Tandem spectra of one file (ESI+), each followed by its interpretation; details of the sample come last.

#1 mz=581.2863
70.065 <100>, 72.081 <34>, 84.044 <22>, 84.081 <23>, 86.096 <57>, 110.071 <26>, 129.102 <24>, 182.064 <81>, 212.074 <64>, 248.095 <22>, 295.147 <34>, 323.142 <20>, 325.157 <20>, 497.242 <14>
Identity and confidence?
Fragments with one fitting formula: 129.102 C6H13N2O+, 110.071 C5H8N3+, 86.096 C5H12N+, 84.081 C5H10N+, 84.044 C4H6NO+, 72.081 C4H10N+, 70.065 C4H8N+. Eluted at 153 s.

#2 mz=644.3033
70.065 <100> [C4H8N+], 72.081 <19> [C4H10N+], 84.045 <7> [C4H6NO+], 84.081 <8> [C5H10N+], 86.097 <27> [C5H12N+], 91.889 <5>, 101.071 <6> [C4H9N2O+], 120.081 <6> [C8H10N+], 125.071 <36> [C6H9N2O+], 129.102 <10> [C6H13N2O+], 159.092 <18> [C10H11N2+], 169.134 <6> [C9H17N2O+], 256.144 <20> [C15H18N3O+], 284.139 <13> [C16H18N3O2+]
What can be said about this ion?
C30H42N7O9+; most likely C30H41N7O9 as [M+H]+. No structure assigned. Confidence 0.88. Eluted at 160 s.
Ranked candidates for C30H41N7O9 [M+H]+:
- CC(C)C(NC(=O)C(CCC(N)=O)NC(=O)C(CC(=O)O)NC(=O)C(Cc1c[nH]c2ccccc12)NC(=O)C1CCCN1)C(=O)O (in silico), p=19%
- other, p=81%

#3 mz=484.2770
70.065 <100> [C4H8N+], 72.081 <43> [C4H10N+], 84.044 <18> [C4H6NO+], 84.081 <11> [C5H10N+], 86.096 <78> [C5H12N+], 91.888 <8>, 101.071 <9> [C4H9N2O+], 116.071 <9> [C5H10NO2+], 120.081 <9> [C8H10N+], 129.102 <21> [C6H13N2O+], 130.050 <38> [C5H8NO3+], 147.077 <60> [C5H11N2O3+], 256.166 <19> [C12H22N3O3+], 260.160 <12> [C11H22N3O4+]
What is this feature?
C22H38N5O7+; most likely C22H37N5O7 as [M+H]+. No structure assigned. Confidence 0.71. Eluted at 162 s.

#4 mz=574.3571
70.065 <75> [C4H8N+], 72.081 <21> [C4H10N+], 86.096 <11> [C5H12N+], 87.044 <27> [C4H7O2+], 89.060 <100>, 116.071 <23> [C5H10NO2+], 133.086 <41>, 215.139 <11> [C10H19N2O3+], 251.137 <15> [C11H20N2NaO3+], 318.215 <13> [C16H29N3NaO2+], 364.220 <28>, 461.273 <38> [C22H38N4NaO5+], 462.277 <10>, 574.357 <52> [precursor]
Best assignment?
C28H49N5NaO6+; most likely C28H49N5O6 as [M+Na]+. No structure assigned. Another ion of the same compound would help confirm this. Confidence 0.89. Eluted at 194 s.

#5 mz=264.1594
71.086 <12> [C5H11+], 99.081 <5> [C6H11O+], 120.081 <100> [C8H10N+], 121.084 <7>, 128.954 <15>, 135.003 <9>, 166.086 <62> [C9H12NO2+ (C6H10O lost)], 167.090 <5>, 247.181 <11>
What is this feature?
[M+H]+ of C15H21NO3; best candidate, uncertain: Phe-C6:0, CCCCCC(=O)NC(Cc1ccccc1)C(=O)O. Class: Carboxylic acids and derivatives. Confidence 0.63. Eluted at 242 s.
Ranked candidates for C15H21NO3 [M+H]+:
- Phe-C6:0, CCCCCC(=O)NC(Cc1ccccc1)C(=O)O, p=63%
- 2-(4-methylpentanoylamino)-3-phenylpropanoic acid, CC(C)CCC(=O)NC(Cc1ccccc1)C(=O)O, p=7%
- other, p=30%

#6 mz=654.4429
87.044 <3>, 89.060 <11> [C4H9O2+], 91.889 <6>, 99.044 <4> [C5H7O2+], 111.044 <3>, 133.086 <4> [C6H13O3+], 227.200 <100> [C14H27O2+], 228.204 <16>
What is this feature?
C32H64NO12+; most likely C32H60O12 as [M+NH4]+. No structure assigned. Confidence 0.86. Eluted at 337 s.
Ranked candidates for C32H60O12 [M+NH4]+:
- CCCCCCCCCCCC(=O)OCCOCCOCCOCCOCCOCCOCCOC(=O)CCCCC(=O)O, p=10%
- CCCCCCCCCCCC(=O)OCCOCCOCCOCCOCCOCCOCCOC1COC2C(O)COC12 (in silico), p=3%
- other, p=87%

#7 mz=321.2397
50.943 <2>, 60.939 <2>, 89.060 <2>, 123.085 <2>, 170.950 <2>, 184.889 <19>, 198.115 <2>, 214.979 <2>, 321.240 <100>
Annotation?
Ion formula C18H34NaO3+; adduct and structure open. Another ion of the same compound would help confirm this. Eluted at 366 s.

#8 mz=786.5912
87.044 <4>, 89.060 <28> [C4H9O2+], 95.086 <4>, 133.086 <16> [C6H13O3+], 177.112 <3>, 227.200 <6> [C14H27O2+], 309.279 <5> [C20H37O2+], 311.294 <100> [C20H39O2+], 312.298 <16>
Which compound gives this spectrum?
[M+NH4]+ of C40H80O13; a weak lead is CCCCCCCCCCCCCCCCCC(=O)OCCOCCOCCOCCOCCOCCOCCOCCOCCOCCOCCO or something close to it. Class: Fatty Acyls. Confidence 0.67. Eluted at 438 s.
Ranked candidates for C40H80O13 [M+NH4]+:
- CCCCCCCCCCCCCCCCCC(=O)OCCOCCOCCOCCOCCOCCOCCOCCOCCOCCOCCO, p=67%
- other, p=33%

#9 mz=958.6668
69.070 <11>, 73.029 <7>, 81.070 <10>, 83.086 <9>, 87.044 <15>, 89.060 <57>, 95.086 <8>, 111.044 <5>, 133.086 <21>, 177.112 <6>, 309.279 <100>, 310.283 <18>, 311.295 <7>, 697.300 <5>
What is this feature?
Fragments with one fitting formula: 133.086 C6H13O3+, 111.044 C6H7O2+, 95.086 C7H11+, 89.060 C4H9O2+, 87.044 C4H7O2+, 83.086 C6H11+, 81.070 C6H9+, 73.029 C3H5O2+, 69.070 C5H9+. Eluted at 487 s.

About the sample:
Sample origin: Lactobacillus reuteri
Instrument: Q Exactive
Preparation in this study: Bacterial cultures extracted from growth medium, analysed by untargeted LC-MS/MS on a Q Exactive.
Material: bacterial culture
Treatment: no bile acids (control)
Strain: G000016825 | Limosilactobacillus reuteri CF48-3A
Time: 72 h
Title: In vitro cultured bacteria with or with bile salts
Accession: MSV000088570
